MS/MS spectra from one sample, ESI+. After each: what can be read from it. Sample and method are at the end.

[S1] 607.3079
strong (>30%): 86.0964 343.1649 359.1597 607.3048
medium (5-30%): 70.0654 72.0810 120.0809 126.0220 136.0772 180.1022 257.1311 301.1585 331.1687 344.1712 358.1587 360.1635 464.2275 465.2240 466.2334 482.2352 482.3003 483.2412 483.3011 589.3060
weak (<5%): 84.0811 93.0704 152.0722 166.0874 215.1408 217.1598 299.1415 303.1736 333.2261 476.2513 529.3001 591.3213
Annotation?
Low-mass fragments fit 166.0874 C9H12NO2+, 120.0809 C8H10N+, 93.0704 C7H9+, 86.0964 C5H12N+, 84.0811 C5H10N+, 72.0810 C4H10N+, 70.0654 C4H8N+. Often a marker: 120.0809 (phenylalanine immonium), 86.0964 (leucine or isoleucine immonium), 70.0654 (proline immonium); isomers are possible. RT 186 s.

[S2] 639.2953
strong (>30%): 70.0654 [C4H8N+] 72.0811 [C4H10N+] 86.0965 [C5H12N+] 120.0810 [C8H10N+] 126.0220 [C2H8NO3S+] 186.1241 257.1281 [C15H17N2O2+] 335.2362 337.2515 462.2671
medium (5-30%): 84.0812 [C5H10N+] 124.0768 [C7H10NO+] 127.0882 136.0770 141.1038 155.0825 [C7H11N2O2+] 159.0930 159.1189 166.0875 [C9H12NO2+] 169.0992 180.1044 [C7H18NO2S+] 208.0672 [C10H12N2OS+•] 209.1360 [C13H21S+] 227.1462 [C13H23OS+] 258.1336 303.1386 304.1421 319.2428 336.2430 460.2603 463.2745 [C23H43O7S+] 478.2724 479.2725 480.2802 542.2644 559.3496
What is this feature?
Best ion formula, uncertain: C28H51N2O10S2+. Confidence 0.59. RT 186 s.
Ranked candidates for C28H50N2O10S2 [M+H]+: CC(CCC(=O)NCCS(=O)(=O)O)C1CCC2C3C(O)CC4CC(OS(=O)(=O)OCCN)CCC4(C)C3CC(O)C12C (in silico) (10%) | something else (90%)

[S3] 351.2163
strong (>30%): 81.0700 [C6H9+] 227.1066 297.1842 [C20H25O2+ (loss of 3 H2O)] 315.1948 [C20H27O3+ (loss of 2 H2O)]
medium (5-30%): 86.0966 93.0709 [C7H9+] 95.0855 [C7H11+] 105.0712 107.0867 [C8H11+] 109.1026 121.1012 [C9H13+] 131.0857 [C10H11+] 133.1013 [C10H13+] 143.0876 145.1031 157.1012 [C12H13+] 159.1170 [C12H15+] 171.1169 [C13H15+] 185.1353 209.1332 211.1481 213.1671 215.1796 [C16H23+] 228.1136 231.1137 233.1210 251.1791 [C19H23+] 253.1942 [C19H25+ (loss of CH6O5)] 273.1226 298.1877 316.1980 335.2374
weak (<5%): 83.0857 [C6H11+] 119.0871 126.0220 269.1891 [C19H25O+ (loss of CH6O4)]
What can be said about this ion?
Ion C20H31O5+, likely [M+H]+ of C20H30O5; structure open. Confidence 0.86. RT 187 s.

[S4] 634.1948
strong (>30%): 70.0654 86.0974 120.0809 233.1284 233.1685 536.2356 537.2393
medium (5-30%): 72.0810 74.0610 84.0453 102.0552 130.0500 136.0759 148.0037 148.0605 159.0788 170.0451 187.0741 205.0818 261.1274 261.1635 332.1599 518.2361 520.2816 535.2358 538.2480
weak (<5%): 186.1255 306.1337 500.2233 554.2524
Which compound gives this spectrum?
Low-mass fragments fit 130.0500 C5H8NO3+, 120.0809 C8H10N+, 102.0552 C4H8NO2+, 86.0974 C5H12N+, 84.0453 C4H6NO+, 74.0610 C3H8NO+, 72.0810 C4H10N+, 70.0654 C4H8N+. Often a marker: 120.0809 (phenylalanine immonium), 70.0654 (proline immonium); isomers are possible. RT 188 s.

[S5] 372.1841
strong (>30%): 247.1689 [C16H23O2+]
medium (5-30%): 145.1013 [C11H13+] 159.1167 [C12H15+] 191.1068 [C12H15O2+] 201.1641 [C15H21+] 205.1226 [C13H17O2+] 219.1742 [C15H23O+] 247.1446 248.1724 353.2472 372.1844 [C18H30NO5S+ (precursor)]
weak (<5%): 95.0855 [C7H11+] 131.0857 [C10H11+] 202.1675
Identity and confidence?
Best ion formula, uncertain: C18H30NO5S+. Confidence 0.54. RT 188 s.

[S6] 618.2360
strong (>30%): 148.0040
medium (5-30%): 395.2555 396.2586 484.2489 485.2531 502.2595 503.2642 520.2701 [C26H43NNaO6S+ (loss of H2O4S)] 521.2734 538.2805 [C26H45NNaO7S+ (loss of SO3)]
weak (<5%): 337.2520 359.2341
Which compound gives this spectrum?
[M+Na]+ of C26H45NO10S2; a weak lead is 3-Sulfocholyltaurine, CC(CCC(=O)NCCS(=O)(=O)O)C1CCC2C3C(O)CC4CC(OS(=O)(=O)O)CCC4(C)C3CC(O)C12C or something close to it. Likely class: Steroids and steroid derivatives. Confidence 0.52. RT 189 s.
Ranked candidates for C26H45NO10S2 [M+Na]+: 3-Sulfocholyltaurine, CC(CCC(=O)NCCS(=O)(=O)O)C1CCC2C3C(O)CC4CC(OS(=O)(=O)O)CCC4(C)C3CC(O)C12C (14%) | CC(CCC(=O)NCCS(=O)(=O)O)C1CCC2C3C(OS(=O)(=O)O)CC4CC(O)CCC4(C)C3CC(O)C12C (9%) | CC(CCC(=O)NCCS(=O)(=O)O)C1CCC2C3C(OS(=O)(=O)O)C(O)C4CC(O)CCC4(C)C3CCC12C (7%) | something else (70%)

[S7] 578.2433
strong (>30%): 126.0220 [C2H8NO3S+] 319.2413 [C24H31+] 337.2519 [C24H33O+] 462.2671 [C22H40NO9+] 463.2707
medium (5-30%): 70.0659 [C4H8N+] 81.0700 [C6H9+] 86.0965 [C5H12N+] 93.0709 [C7H9+] 95.0864 [C7H11+] 105.0710 [C8H9+] 107.0855 [C8H11+] 109.1024 [C8H13+] 119.0870 120.0820 [C8H10N+] 135.1184 145.1033 [C8H17S+] 147.1169 [C11H15+] 157.1033 159.1192 [C9H19S+] 171.1189 [C10H19S+] 183.1197 [C11H19S+] 185.1352 [C11H21S+] 199.1483 [C15H19+] 208.0673 209.1324 [C16H17+] 211.1486 [C16H19+] 213.1638 [C16H21+] 223.1513 [C14H23S+] 225.1641 [C17H21+] 227.1429 [C16H19O+] 227.1830 [C14H27S+] 241.1987 [C15H29S+] 320.2461 338.2558 464.2801
Which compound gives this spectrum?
[M+H-H2O]+ of C26H45NO10S2; a weak lead is 3-Sulfocholyltaurine, CC(CCC(=O)NCCS(=O)(=O)O)C1CCC2C3C(O)CC4CC(OS(=O)(=O)O)CCC4(C)C3CC(O)C12C or something close to it. Likely class: Steroids and steroid derivatives. Confidence 0.52. RT 189 s.
Ranked candidates: 3-Sulfocholyltaurine, CC(CCC(=O)NCCS(=O)(=O)O)C1CCC2C3C(O)CC4CC(OS(=O)(=O)O)CCC4(C)C3CC(O)C12C as [M+H-H2O]+ (20%) | CC(CCC(=O)NCCS(=O)(=O)O)C1CCC2C3C(OS(=O)(=O)O)CC4CC(O)CCC4(C)C3CC(O)C12C as [M+H-H2O]+ (7%) | CC(CCC(=O)NCCS(=O)(=O)O)C1CCC2C3C(O)C=C4CC(OS(=O)(=O)O)CCC4(C)C3CCC12C as [M+H]+ (6%) | something else (67%)

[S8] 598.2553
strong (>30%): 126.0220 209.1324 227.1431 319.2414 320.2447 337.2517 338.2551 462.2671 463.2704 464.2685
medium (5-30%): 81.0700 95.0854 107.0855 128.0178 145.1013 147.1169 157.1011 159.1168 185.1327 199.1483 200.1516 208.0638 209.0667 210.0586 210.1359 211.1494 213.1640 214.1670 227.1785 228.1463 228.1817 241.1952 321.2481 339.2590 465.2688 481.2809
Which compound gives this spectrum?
Low-mass fragments fit 159.1168 C12H15+, 157.1011 C12H13+, 147.1169 C11H15+, 145.1013 C11H13+, 107.0855 C8H11+, 95.0854 C7H11+, 81.0700 C6H9+. RT 190 s.

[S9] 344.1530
strong (>30%): 135.0806 [C9H11O+] 177.1275 [C12H17O+] 191.1462 [C10H23OS+] 219.1380 [C14H19O2+]
medium (5-30%): 81.0700 [C6H9+] 86.0965 [C5H12N+] 93.0699 [C7H9+] 95.0866 [C7H11+] 105.0710 [C8H9+] 107.0856 [C8H11+] 109.1024 [C8H13+] 119.0872 121.1015 [C9H13+] 123.0820 123.1171 [C9H15+] 126.0221 [C2H8NO3S+] 133.1032 137.0962 [C9H13O+] 145.1019 [C11H13+] 147.1191 [C8H19S+] 157.1033 [C9H17S+] 159.1189 163.0754 [C10H11O2+] 173.1351 [C10H21S+] 175.1145 [C9H19OS+] 178.1335 191.1071 [C12H15O2+] 192.1497 193.1618 203.1464 [C11H23OS+] 240.1056 [C12H18NO2S+] 245.1572 [C13H25O2S+ (loss of C3HNO3)] 247.1731 263.1683 288.0936 344.1525 [C16H26NO5S+ (precursor)]
What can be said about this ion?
Ion C16H26NO5S+, likely [M+H]+ of C16H25NO5S; structure open. Confidence 0.73. RT 190 s.

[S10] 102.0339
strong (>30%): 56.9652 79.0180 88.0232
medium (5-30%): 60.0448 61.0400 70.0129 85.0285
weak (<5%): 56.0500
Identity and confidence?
Not annotated. RT 191 s.

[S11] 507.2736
strong (>30%): 60.0812 [C3H10N+] 85.0285 [C4H5O2+] 126.0220 [C2H8NO3S+] 221.1535 [C14H21O2+] 382.2665 507.2742 [C23H43N2O8S+ (precursor)]
medium (5-30%): 67.0546 [C5H7+] 70.0660 [C4H8N+] 72.0810 [C4H10N+] 81.0701 [C6H9+] 86.0964 [C5H12N+] 93.0700 [C7H9+] 95.0866 [C7H11+] 97.0650 [C6H9O+] 102.0562 [C4H8NO2+] 105.0701 [C8H9+] 107.0868 [C8H11+] 109.1024 111.0453 117.0714 119.0857 [C9H11+] 121.1028 123.0806 [C8H11O+] 133.1014 [C10H13+] 137.0963 [C9H13O+] 144.1021 [C7H14NO2+] 161.1345 162.1148 175.1480 [C13H19+] 180.1048 [C7H18NO2S+] 185.1325 [C14H17+] 203.1433 [C14H19O+] 222.1603 346.1680 [C16H28NO5S+] 381.2754 383.2624
What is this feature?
Ion C23H43N2O8S+, likely [M+H]+ of C23H42N2O8S; structure open. Confidence 0.76. RT 191 s.
Ranked candidates for C23H42N2O8S [M+H]+: C[N+](C)(C)CC(CC(=O)[O-])OC(=O)CCCCCCCC=CCCCC(=O)NCCS(=O)(=O)O (in silico) (11%) | something else (89%)

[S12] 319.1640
strong (>30%): 148.0757 [C9H10NO+] 150.0914 [C9H12NO+] 166.0862 [C9H12NO2+] 168.1019 [C9H14NO2+] 194.0814 [C10H12NO3+]
medium (5-30%): 83.0856 [C6H11+] 108.0808 [C7H10N+] 124.0759 [C7H10NO+] 126.0914 [C7H12NO+] 136.0759 [C8H10NO+] 149.0789 167.0897 178.0863 [C10H12NO2+] 195.0848 196.0973 [C10H14NO3+] 273.1591 [C16H21N2O2+ (loss of CH2O2)] 275.1747 [C16H23N2O2+ (loss of CO2)] 301.1533 [C17H21N2O3+ (loss of H2O)] 303.1684
weak (<5%): 176.0705 [C10H10NO2+] 274.1637 291.1700 [C16H23N2O3+ (loss of CO)]
Identity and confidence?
Ion C17H23N2O4+, likely [M+H]+ of C17H22N2O4; structure open. Confidence 0.82. RT 191 s.

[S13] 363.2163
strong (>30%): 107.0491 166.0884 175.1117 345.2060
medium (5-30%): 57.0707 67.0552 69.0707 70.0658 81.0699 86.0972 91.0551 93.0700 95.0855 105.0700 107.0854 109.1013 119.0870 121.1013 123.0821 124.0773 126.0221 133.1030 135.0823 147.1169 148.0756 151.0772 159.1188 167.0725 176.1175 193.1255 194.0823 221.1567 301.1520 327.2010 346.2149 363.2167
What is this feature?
Neutral losses: H2O to 345.2060. Low-mass fragments fit 147.1169 C11H15+, 121.1013 C9H13+, 109.1013 C8H13+, 107.0854 C8H11+, 105.0700 C8H9+, 95.0855 C7H11+, 93.0700 C7H9+, 91.0551 C7H7+, 86.0972 C5H12N+, 81.0699 C6H9+, 70.0658 C4H8N+, 69.0707 C5H9+, 67.0552 C5H7+, 57.0707 C4H9+. RT 191 s.

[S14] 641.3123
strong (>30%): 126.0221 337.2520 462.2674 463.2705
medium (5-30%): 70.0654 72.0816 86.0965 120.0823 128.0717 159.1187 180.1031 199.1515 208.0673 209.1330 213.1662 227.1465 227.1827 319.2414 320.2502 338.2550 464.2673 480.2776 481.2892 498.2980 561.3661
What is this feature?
Low-mass fragments fit 128.0717 C6H10NO2+, 86.0965 C5H12N+, 72.0816 C4H10N+, 70.0654 C4H8N+. Often a marker: 86.0965 (leucine or isoleucine immonium), 70.0654 (proline immonium); isomers are possible. RT 192 s.

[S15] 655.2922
strong (>30%): 126.0220 [C2H8NO3S+] 337.2509 462.2674
medium (5-30%): 70.0654 [C4H8N+] 72.0810 [C4H10N+] 86.0965 [C5H12N+] 120.0824 199.1509 [C12H23S+] 208.0672 [C10H12N2OS+•] 209.1324 227.1428 [C16H19O+] 227.1824 [C14H27S+] 272.1797 319.2416 338.2549 463.2684 480.2789 481.2888 498.2989
Which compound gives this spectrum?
Ion C28H51N2O11S2+, likely [M+NH4]+ of C28H47NO11S2; structure open. Confidence 0.74. RT 193 s.

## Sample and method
Organism or sample type: Mus musculus
Acquired on: Q-Exactive
Preparation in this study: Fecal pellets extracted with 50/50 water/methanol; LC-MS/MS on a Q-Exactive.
Run details: extract: 50/50 water/methanol; cage: 10; treatment: intermittent hypoxia (IHH); material: feces; latitude and longitude as deposited: 32.84 N, 117.26 W; dose: 4 weeks; setting: In chamber; time: collection 7; genotype: LDLR knockout; medium: high-fat diet
Data set: Mouse Fecal Metabolites
